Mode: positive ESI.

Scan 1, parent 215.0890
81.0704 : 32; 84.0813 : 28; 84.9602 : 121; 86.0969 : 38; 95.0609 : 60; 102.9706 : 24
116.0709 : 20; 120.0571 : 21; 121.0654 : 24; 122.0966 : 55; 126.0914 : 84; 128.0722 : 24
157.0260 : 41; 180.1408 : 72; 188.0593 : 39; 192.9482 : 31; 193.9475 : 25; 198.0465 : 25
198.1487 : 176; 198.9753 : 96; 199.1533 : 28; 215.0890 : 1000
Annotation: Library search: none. Formula: undetermined. Low-mass fragments fit 122.0966 C8H12N+, 95.0609 C5H7N2+, 84.0813 C5H10N+. RT = 1.0 min

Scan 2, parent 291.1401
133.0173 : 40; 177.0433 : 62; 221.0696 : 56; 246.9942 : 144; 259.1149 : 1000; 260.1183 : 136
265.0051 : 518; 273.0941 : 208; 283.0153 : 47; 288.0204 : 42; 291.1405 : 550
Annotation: Probably not a sample metabolite as such: calcium adduct ion, CaC11H27N2O2S+. (p = 0.54). RT = 0.9 min

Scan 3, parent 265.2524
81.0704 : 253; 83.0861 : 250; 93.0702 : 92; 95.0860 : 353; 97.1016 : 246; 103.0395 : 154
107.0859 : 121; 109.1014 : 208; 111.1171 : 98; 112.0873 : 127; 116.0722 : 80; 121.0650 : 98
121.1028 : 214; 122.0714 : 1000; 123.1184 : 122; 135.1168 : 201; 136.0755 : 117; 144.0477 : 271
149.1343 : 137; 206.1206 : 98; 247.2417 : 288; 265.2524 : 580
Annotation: Ion formula C18H33O+; adduct and structure open. RT = 0.8 min

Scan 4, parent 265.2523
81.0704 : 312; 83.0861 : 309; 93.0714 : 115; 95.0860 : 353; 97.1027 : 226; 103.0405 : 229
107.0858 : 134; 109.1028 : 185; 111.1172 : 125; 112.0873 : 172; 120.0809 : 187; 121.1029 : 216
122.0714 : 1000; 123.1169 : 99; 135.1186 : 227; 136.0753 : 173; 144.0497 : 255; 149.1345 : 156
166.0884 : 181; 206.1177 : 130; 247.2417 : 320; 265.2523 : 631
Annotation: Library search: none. Formula: undetermined. Losses from the precursor: H2O to 247.2417. Low-mass fragments fit 123.1169 C9H15+, 111.1172 C8H15+, 107.0858 C8H11+, 95.0860 C7H11+, 83.0861 C6H11+, 81.0704 C6H9+. RT = 0.9 min

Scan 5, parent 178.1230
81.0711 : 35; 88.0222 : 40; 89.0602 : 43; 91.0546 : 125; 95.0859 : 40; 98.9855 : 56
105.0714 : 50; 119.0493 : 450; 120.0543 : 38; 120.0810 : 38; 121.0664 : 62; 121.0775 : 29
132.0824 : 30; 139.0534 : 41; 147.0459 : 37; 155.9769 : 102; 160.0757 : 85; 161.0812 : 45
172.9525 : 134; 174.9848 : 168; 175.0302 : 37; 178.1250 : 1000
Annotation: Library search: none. Formula: undetermined. Losses from the precursor: C3H9N to 119.0493. Low-mass fragments fit 120.0810 C8H10N+, 95.0859 C7H11+, 91.0546 C7H7+. RT = 0.8 min

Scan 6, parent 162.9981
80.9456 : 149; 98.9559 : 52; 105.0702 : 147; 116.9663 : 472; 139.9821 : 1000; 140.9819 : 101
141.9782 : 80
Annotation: Likely inorganic or metal-containing ion. (p = 0.80). RT = 0.9 min

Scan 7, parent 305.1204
86.0978 : 52; 105.0702 : 128 <C8H9+>; 122.0966 : 145; 159.1149 : 50; 215.0923 : 43 <C10H15O5+ (CH7NaO3 lost)>; 273.0665 : 52
273.0941 : 1000 <C10H18NaO7+ (CH4O lost)>; 274.0972 : 131; 305.1248 : 396 <precursor>
Annotation: C11H22NaO8+; most likely C11H22O8 as [M+Na]+. No structure assigned. A better scan would help confirm this. (p = 0.79). RT = 0.9 min

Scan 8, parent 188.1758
86.0969 : 1000 <C5H12N+>; 87.1001 : 47; 100.0761 : 326 <C5H10NO+ (C4H12N2 lost)>; 112.1123 : 67 <C7H14N+ (C2H8N2O lost)>; 114.0916 : 240 <C6H12NO+ (C3H10N2 lost)>; 117.1025 : 65 <C5H13N2O+ (C4H9N lost)>
131.1179 : 58 <C6H15N2O+ (C3H7N lost)>; 132.1019 : 754; 143.1178 : 508 <C7H15N2O+ (C2H7N lost)>; 170.0633 : 81; 171.1490 : 597 <C9H19N2O+ (NH3 lost)>; 172.1527 : 61
188.1756 : 830 <precursor>
Annotation: C9H22N3O+; most likely C9H21N3O as [M+H]+. No structure assigned. (p = 0.76). RT = 0.8 min.
Structure candidates for C9H21N3O [M+H]+, most likely first: 0.08 N1-Acetylspermidine, CC(=O)NCCCNCCCCN; 0.03 N8-Acetylspermidine, CC(=O)NCCCCNCCCN; 0.89 something else

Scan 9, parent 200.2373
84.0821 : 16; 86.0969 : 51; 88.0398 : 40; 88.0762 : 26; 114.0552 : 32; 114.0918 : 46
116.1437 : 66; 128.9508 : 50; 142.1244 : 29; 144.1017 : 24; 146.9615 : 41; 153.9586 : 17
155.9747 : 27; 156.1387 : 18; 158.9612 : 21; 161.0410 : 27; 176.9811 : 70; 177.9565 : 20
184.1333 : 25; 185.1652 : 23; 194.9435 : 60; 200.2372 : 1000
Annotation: Likely inorganic or metal-containing ion. A better scan would help confirm this. (p = 0.78). RT = 0.8 min

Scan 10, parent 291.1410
246.9944 : 52; 259.1150 : 1000 <C10H20NaO6+ (CH4O lost)>; 260.1184 : 138; 265.0051 : 190; 273.0942 : 56; 291.1409 : 544 <precursor>
Annotation: Tentative composition C11H24NaO7+. This ion alone may not settle the call. (p = 0.68). RT = 1.0 min

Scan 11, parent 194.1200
84.0813 : 27 <C5H10N+>; 86.0970 : 48 <C5H12N+>; 87.0445 : 69 <C4H7O2+>; 89.0602 : 526; 95.0608 : 24; 107.0494 : 28 <C7H7O+ (C4H9NO lost)>
107.0706 : 33; 112.0871 : 56; 124.0393 : 60 <C6H6NO2+ (C5H10 lost)>; 126.0439 : 37; 133.0860 : 140; 135.0440 : 381 <C8H7O2+ (C3H9N lost)>
136.0474 : 35; 139.0515 : 272; 148.0566 : 45; 151.0963 : 27; 170.9731 : 41; 172.9529 : 31
176.1067 : 54 <C11H14NO+ (H2O lost)>; 177.1125 : 24; 179.1176 : 46; 194.1174 : 1000 <precursor>
Annotation: C11H16NO2+; most likely C11H15NO2 as [M+H]+. No structure assigned. (p = 0.85). RT = 1.0 min

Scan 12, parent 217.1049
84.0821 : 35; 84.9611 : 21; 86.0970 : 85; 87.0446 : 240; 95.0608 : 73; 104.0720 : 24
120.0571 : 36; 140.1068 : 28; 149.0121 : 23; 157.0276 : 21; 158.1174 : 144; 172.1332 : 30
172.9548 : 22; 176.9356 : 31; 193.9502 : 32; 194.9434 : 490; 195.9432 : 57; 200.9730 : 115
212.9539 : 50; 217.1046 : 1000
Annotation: Likely inorganic or metal-containing ion. A better scan would help confirm this. (p = 0.78). RT = 0.9 min

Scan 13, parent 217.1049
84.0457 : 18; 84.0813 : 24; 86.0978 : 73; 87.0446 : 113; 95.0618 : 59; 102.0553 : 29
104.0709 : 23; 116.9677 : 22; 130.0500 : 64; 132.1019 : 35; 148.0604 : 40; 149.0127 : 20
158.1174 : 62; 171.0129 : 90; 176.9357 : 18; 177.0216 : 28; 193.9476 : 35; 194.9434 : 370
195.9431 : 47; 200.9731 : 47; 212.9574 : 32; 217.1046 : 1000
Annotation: Likely inorganic or metal-containing ion. A better scan would help confirm this. (p = 0.78). RT = 0.8 min

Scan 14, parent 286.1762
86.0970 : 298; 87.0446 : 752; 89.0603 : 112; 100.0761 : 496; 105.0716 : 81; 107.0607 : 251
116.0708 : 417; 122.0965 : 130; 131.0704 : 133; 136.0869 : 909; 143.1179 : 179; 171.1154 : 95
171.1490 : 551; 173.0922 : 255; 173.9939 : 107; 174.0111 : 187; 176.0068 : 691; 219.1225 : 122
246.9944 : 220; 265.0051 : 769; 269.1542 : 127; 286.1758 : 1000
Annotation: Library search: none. Formula: undetermined. Low-mass fragments fit 173.0922 C7H13N2O3+, 136.0869 C7H10N3+, 122.0965 C8H12N+, 116.0708 C5H10NO2+, 107.0607 C6H7N2+, 100.0761 C5H10NO+, 89.0603 C4H9O2+, 87.0446 C4H7O2+, 86.0970 C5H12N+. RT = 0.9 min

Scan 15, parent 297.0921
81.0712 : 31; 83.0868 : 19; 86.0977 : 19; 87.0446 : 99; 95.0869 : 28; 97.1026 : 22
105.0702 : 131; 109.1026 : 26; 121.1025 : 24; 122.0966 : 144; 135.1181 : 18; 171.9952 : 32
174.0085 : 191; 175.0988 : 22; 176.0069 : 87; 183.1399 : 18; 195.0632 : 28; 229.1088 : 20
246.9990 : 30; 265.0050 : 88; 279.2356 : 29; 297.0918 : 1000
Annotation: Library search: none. Formula: undetermined. Low-mass fragments fit 122.0966 C8H12N+, 105.0702 C8H9+, 87.0446 C4H7O2+. RT = 0.9 min

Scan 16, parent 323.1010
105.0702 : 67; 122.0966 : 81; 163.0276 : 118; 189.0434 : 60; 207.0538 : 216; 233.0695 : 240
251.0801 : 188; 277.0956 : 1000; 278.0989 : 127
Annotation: Likely metal adduct ion. (p = 0.51). RT = 0.8 min

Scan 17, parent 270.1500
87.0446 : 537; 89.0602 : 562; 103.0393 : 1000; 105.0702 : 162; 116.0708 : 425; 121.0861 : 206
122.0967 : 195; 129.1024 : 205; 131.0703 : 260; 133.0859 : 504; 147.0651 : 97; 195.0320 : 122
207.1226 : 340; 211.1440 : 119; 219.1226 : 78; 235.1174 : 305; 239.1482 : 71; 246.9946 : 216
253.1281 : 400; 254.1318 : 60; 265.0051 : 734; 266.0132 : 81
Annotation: Tentative composition C17H20NO2+. The call may need more than this one scan. Much of the strong signal is not assigned to this ion. RT = 0.8 min

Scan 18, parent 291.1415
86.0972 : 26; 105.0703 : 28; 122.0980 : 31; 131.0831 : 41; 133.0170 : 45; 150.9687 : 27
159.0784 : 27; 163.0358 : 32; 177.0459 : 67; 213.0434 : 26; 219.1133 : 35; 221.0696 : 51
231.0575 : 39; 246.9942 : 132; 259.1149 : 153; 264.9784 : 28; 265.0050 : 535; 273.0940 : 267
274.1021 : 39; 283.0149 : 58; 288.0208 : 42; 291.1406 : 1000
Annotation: Probably not a sample metabolite as such: calcium adduct ion, CaC11H27N2O2S+. (p = 0.54). RT = 0.8 min

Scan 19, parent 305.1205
145.0970 : 59; 159.1127 : 65; 173.0919 : 47; 273.0941 : 1000 <C10H18NaO7+ (CH4O lost)>; 274.0975 : 129; 305.1250 : 252
Annotation: C11H22NaO8+; most likely C11H22O8 as [M+Na]+. No structure assigned. (p = 0.82). RT = 1.0 min

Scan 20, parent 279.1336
81.0704 : 159 <C6H9+>; 83.0860 : 70 <C6H11+>; 86.0606 : 118 <C4H8NO+>; 95.0859 : 178 <C7H11+>; 97.1016 : 66 <C7H13+>; 105.0701 : 67 <C8H9+>
109.1014 : 111 <C8H13+>; 116.0708 : 257 <C5H10NO2+>; 120.0810 : 963 <C8H10N+>; 121.0844 : 90; 122.0965 : 59 <C8H12N+>; 123.1169 : 75 <C9H15+>
132.0656 : 1000 <C5H10NO3+>; 133.0691 : 59; 136.0757 : 288 <C8H10NO+>; 149.0232 : 86 <C8H5O3+>; 200.0706 : 95 <C12H10NO2+ (C2H9NO2 lost)>; 215.1386 : 66
245.2265 : 63; 246.0754 : 54; 260.1193 : 68; 279.1332 : 245 <precursor>
Annotation: [M+H]+ of C14H18N2O4; a weak lead is NC(Cc1ccccc1)C(=O)N1CC(O)CC1C(=O)O or something close to it. Likely class: Carboxylic acids and derivatives. (p = 0.50). RT = 0.8 min.
Structure candidates for C14H18N2O4 [M+H]+, most likely first: 0.50 NC(Cc1ccccc1)C(=O)N1CC(O)CC1C(=O)O; 0.50 something else

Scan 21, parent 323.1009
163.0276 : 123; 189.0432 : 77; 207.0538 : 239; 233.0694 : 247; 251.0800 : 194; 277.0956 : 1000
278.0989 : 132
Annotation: Likely metal adduct ion. (p = 0.51). RT = 0.9 min

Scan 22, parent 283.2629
81.0705 : 475 <C6H9+>; 83.0861 : 582 <C6H11+>; 85.1026 : 376; 89.0602 : 297; 93.0703 : 256 <C7H9+>; 95.0860 : 480 <C7H11+>
97.0652 : 249 <C6H9O+>; 97.1016 : 564 <C7H13+>; 103.0393 : 208; 107.0858 : 301 <C8H11+>; 109.1015 : 293 <C8H13+>; 111.1183 : 215
121.1013 : 436; 125.0962 : 225 <C8H13O+>; 135.1168 : 496 <C10H15+>; 139.1117 : 228 <C9H15O+>; 149.1324 : 423 <C11H17+>; 163.1480 : 300
174.0086 : 1000; 247.2417 : 476 <C18H31+ (2 H2O lost)>; 265.2523 : 273 <C18H33O+ (H2O lost)>; 266.1431 : 363
Annotation: Ion formula C18H35O2+; adduct and structure open. (p = 1.00). RT = 0.8 min

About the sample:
Species: Homo sapiens
Mass spectrometer: Q Exactive
Preparation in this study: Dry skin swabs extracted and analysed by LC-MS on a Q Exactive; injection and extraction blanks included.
Run details: material: skin swab, left hip (dry swab); time: 12 days since placement; clinical group: post rupture
Project: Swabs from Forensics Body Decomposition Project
